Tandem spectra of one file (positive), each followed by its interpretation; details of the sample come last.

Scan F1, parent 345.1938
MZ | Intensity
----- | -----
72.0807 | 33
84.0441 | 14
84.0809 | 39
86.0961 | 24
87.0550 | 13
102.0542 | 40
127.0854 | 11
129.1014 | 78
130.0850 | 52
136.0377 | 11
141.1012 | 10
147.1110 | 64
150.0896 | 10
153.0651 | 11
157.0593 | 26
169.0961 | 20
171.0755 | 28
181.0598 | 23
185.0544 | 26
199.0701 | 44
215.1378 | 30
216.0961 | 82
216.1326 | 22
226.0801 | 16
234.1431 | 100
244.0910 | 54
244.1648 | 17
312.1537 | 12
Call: Low-mass fragments fit 102.0542 C4H8NO2+, 87.0550 C3H7N2O+, 86.0961 C5H12N+, 84.0809 C5H10N+, 72.0807 C4H10N+. Commonly read as 86.0961 (leucine or isoleucine immonium), 84.0809 (lysine or pipecolate immonium), though other structures fit. Retention time: 0.6 min.

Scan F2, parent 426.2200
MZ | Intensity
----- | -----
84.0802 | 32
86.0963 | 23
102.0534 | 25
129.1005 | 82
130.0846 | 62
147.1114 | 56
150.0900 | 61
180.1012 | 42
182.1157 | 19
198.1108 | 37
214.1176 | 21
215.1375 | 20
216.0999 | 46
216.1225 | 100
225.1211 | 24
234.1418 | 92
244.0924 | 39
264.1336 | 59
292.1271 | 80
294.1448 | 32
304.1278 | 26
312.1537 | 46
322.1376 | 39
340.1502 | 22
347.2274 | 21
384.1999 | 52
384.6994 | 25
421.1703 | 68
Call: Low-mass fragments fit 147.1114 C6H15N2O2+, 102.0534 C4H8NO2+, 86.0963 C5H12N+, 84.0802 C5H10N+. Commonly read as 86.0963 (leucine or isoleucine immonium), 84.0802 (lysine or pipecolate immonium), though other structures fit. Retention time: 0.6 min.

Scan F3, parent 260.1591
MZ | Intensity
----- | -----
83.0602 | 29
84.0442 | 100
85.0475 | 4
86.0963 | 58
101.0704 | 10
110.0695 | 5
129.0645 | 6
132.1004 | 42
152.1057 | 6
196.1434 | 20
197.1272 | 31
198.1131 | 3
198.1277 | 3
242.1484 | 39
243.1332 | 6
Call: Tentatively Gln-Leu, CC(C)CC(NC(=O)C(N)CCC(N)=O)C(=O)O or a related isomer (C11H21N3O4, [M+H]+). Likely class: Carboxylic acids and derivatives. Retention time: 0.6 min.
Ranked candidates for C11H21N3O4 [M+H]+: Gln-Leu, CC(C)CC(NC(=O)C(N)CCC(N)=O)C(=O)O 55%; Gln-Ile, CCC(C)C(NC(=O)C(N)CCC(N)=O)C(=O)O 5%; other 40%
Peak formulas, by exact mass: m/z 83.0602 C4H7N2+; m/z 84.0442 C4H6NO+; m/z 86.0963 C5H12N+; m/z 101.0704 C4H9N2O+; m/z 129.0645 C5H9N2O2+; m/z 132.1004 C6H14NO2+; m/z 152.1057 C9H14NO+; m/z 196.1434 C10H18N3O+ (loss of CH2O2 + H2O); m/z 197.1272 C10H17N2O2+ (loss of CH5NO2); m/z 242.1484 C11H20N3O3+ (loss of H2O); m/z 243.1332 C11H19N2O4+ (loss of NH3)

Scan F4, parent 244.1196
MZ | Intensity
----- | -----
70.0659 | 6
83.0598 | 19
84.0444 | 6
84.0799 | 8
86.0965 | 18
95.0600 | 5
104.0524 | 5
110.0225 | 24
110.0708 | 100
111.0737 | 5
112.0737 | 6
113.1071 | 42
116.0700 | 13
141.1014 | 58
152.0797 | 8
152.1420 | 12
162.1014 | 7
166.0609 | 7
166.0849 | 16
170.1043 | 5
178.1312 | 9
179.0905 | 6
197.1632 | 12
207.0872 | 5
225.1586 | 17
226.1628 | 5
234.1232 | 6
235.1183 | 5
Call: Formula candidates: C12H14N5O+, score 0.46. Low-mass fragments fit 116.0700 C5H10NO2+, 113.1071 C6H13N2+, 86.0965 C5H12N+, 84.0799 C5H10N+, 70.0659 C4H8N+. Commonly read as 86.0965 (leucine or isoleucine immonium), though other structures fit. Retention time: 0.6 min.

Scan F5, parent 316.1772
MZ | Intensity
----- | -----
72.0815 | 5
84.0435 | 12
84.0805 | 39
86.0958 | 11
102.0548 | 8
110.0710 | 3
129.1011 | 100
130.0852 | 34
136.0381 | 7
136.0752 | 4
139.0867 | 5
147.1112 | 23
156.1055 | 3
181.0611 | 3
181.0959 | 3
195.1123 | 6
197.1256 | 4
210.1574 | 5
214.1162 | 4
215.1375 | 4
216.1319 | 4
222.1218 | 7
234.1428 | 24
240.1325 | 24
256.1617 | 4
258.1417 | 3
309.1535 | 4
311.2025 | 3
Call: Low-mass fragments fit 147.1112 C6H15N2O2+, 102.0548 C4H8NO2+, 86.0958 C5H12N+, 84.0805 C5H10N+. Commonly read as 84.0805 (lysine or pipecolate immonium), though other structures fit. Retention time: 0.6 min.

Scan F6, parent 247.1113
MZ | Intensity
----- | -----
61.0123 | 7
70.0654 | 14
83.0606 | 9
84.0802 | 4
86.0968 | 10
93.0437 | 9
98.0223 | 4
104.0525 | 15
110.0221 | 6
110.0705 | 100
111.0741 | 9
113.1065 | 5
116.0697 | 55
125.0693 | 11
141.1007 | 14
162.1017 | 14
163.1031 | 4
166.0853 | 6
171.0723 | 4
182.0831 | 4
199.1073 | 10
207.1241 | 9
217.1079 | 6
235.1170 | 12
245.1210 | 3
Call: Ion formula probably C10H19N2O3S+. Some main peaks are unassigned, so the spectrum may be mixed. Retention time: 0.6 min.

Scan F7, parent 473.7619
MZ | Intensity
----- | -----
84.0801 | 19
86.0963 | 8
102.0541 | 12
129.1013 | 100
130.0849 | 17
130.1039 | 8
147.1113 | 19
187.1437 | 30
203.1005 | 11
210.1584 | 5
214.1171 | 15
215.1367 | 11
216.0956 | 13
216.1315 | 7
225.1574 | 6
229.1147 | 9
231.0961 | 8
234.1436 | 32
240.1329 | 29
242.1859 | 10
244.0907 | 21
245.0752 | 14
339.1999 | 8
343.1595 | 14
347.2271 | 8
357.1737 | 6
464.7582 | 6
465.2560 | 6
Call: Low-mass fragments fit 147.1113 C6H15N2O2+, 102.0541 C4H8NO2+, 86.0963 C5H12N+, 84.0801 C5H10N+. Commonly read as 84.0801 (lysine or pipecolate immonium), though other structures fit. Retention time: 0.6 min.

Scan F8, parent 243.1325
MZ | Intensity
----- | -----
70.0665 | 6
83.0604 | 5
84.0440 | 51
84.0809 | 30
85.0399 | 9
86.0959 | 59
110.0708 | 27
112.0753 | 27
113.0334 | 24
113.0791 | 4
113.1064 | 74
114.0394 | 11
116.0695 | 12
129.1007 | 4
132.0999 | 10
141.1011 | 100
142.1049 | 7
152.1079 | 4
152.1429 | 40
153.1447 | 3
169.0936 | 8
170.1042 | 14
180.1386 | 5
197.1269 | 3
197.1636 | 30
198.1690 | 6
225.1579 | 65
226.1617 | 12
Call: C11H19N2O4+; most likely C11H18N2O4 as [M+H]+. No structure assigned. Retention time: 0.7 min.
Peak formulas, by exact mass: m/z 70.0665 C4H8N+; m/z 83.0604 C4H7N2+; m/z 84.0440 C4H6NO+; m/z 84.0809 C5H10N+; m/z 85.0399 C3H5N2O+; m/z 86.0959 C5H12N+; m/z 112.0753 C6H10NO+; m/z 113.0334 C4H5N2O2+; m/z 113.1064 C6H13N2+; m/z 116.0695 C5H10NO2+; m/z 141.1011 C7H13N2O+; m/z 152.1429 C10H18N+ (loss of CHNO4)

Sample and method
Source: Mus musculus
Acquired on: impact
This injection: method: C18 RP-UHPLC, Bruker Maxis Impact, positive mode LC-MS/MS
Keywords: GNPS, Metabolomics, mus musculus
